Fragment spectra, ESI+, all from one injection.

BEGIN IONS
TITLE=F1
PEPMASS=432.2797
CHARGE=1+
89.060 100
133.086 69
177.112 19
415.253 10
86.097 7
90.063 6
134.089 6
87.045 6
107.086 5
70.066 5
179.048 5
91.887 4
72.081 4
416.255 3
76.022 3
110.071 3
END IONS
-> Likely Nonaethylene glycol, OCCOCCOCCOCCOCCOCCOCCOCCOCCO (C18H38O10, [M+NH4]+). Likely class: Organooxygen compounds. Estimated probability 0.84. Retention time: 2.5 min.
Peak assignments: 177.112 C8H17O4+ (*CCOCCOCCOCCO); 133.086 C6H13O3+ (*CCOCCOCCO); 107.086 C8H11+; 89.060 C4H9O2+ (*CCOCCO); 87.045 C4H7O2+
Structure candidates for C18H38O10 [M+NH4]+, most likely first: 0.84 Nonaethylene glycol, OCCOCCOCCOCCOCCOCCOCCOCCOCCO; 0.16 other

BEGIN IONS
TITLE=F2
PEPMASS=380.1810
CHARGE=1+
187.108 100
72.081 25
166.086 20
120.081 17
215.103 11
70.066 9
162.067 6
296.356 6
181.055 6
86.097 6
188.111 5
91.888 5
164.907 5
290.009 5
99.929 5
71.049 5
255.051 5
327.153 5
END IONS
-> Tentatively Asp-Val-Phe, CC(C)C(NC(=O)C(N)CC(=O)O)C(=O)NC(Cc1ccccc1)C(=O)O or a related isomer (C18H25N3O6, [M+H]+). Likely class: Polypeptides. Estimated probability 0.64. Retention time: 2.5 min.
Peak assignments: 215.103 C9H15N2O4+; 187.108 C8H15N2O3+; 166.086 C9H12NO2+; 162.067 C8H8N3O+; 120.081 C8H10N+; 86.097 C5H12N+; 72.081 C4H10N+; 71.049 C4H7O+; 70.066 C4H8N+
Structure candidates for C18H25N3O6 [M+H]+, most likely first: 0.64 Asp-Val-Phe, CC(C)C(NC(=O)C(N)CC(=O)O)C(=O)NC(Cc1ccccc1)C(=O)O; 0.36 other

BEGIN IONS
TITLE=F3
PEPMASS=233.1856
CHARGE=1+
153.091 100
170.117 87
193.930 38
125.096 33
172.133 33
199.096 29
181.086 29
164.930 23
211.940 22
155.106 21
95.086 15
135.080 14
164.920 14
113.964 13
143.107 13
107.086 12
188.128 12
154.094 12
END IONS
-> Best ion formula, uncertain: C11H25N2O3+. This ion alone may not settle the call. Much of the strong signal is not assigned to this ion. Retention time: 2.6 min.

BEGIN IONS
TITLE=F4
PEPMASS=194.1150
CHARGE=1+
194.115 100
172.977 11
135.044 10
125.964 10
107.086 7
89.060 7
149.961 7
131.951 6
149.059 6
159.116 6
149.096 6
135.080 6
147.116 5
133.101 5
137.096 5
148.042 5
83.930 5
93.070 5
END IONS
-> By mass alone: 89.060 C4H9O2+. Retention time: 2.6 min.

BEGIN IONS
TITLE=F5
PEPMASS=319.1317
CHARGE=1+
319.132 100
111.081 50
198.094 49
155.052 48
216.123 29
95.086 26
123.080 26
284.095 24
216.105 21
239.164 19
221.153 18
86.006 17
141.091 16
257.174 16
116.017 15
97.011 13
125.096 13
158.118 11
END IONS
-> Best ion formula, uncertain: C13H23N2O5S+. Estimated probability 0.61. Retention time: 2.6 min.
Peak assignments: 319.132 C13H23N2O5S+ (precursor); 284.095 C13H18NO4S+; 216.123 C10H18NO4+; 216.105 C10H18NO2S+; 198.094 C10H16NOS+; 158.118 C8H16NO2+; 155.052 C8H11OS+; 141.091 C8H13O2+; 125.096 C8H13O+; 123.080 C8H11O+; 116.017 C4H6NOS+; 111.081 C7H11O+; 97.011 C5H5S+; 95.086 C7H11+; 86.006 C3H4NS+
Structure candidates for C13H22N2O5S [M+H]+, most likely first: 0.12 O=C(O)CCCCCCC1NC(C(=O)NCC(=O)O)CS1 (in silico); 0.88 other

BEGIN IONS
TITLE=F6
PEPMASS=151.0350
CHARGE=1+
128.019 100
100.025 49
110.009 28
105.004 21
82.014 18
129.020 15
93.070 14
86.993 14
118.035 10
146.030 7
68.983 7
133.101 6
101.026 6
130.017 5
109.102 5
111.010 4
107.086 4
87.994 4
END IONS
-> Reads as magnesium adduct ion (MgC5H7N2O2+). Estimated probability 0.79. Retention time: 2.6 min.

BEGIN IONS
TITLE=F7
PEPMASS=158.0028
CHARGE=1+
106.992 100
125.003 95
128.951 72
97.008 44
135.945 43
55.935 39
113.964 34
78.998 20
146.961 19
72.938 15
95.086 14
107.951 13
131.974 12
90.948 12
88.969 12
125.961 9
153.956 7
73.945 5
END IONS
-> Reads as iron adduct ion (FeC5H10O2+). A better scan would help confirm this. Estimated probability 0.95. Retention time: 2.6 min.

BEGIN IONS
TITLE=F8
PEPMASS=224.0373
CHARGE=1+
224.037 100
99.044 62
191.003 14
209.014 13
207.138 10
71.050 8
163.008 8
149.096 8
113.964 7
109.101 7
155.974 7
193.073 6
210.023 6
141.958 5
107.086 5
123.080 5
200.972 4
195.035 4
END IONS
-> C10H10NO3S+; most likely C10H9NO3S as [M+H]+. No structure assigned. A better scan would help confirm this. Estimated probability 0.80. Retention time: 2.6 min.
Peak assignments: 224.037 C10H10NO3S+ (precursor); 210.023 C9H8NO3S+; 209.014 C9H7NO3S+•; 191.003 C9H5NO2S+•; 163.008 C8H5NOS+•; 113.964 C3NO2S+; 99.044 C5H7O2+; 71.050 C4H7O+

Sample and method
Source: Homo sapiens
MS platform: Q Exactive
Study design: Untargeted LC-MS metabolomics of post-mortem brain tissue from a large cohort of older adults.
Material: brain tissue
Dataset: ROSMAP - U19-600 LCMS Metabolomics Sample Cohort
Tags: brain
Repository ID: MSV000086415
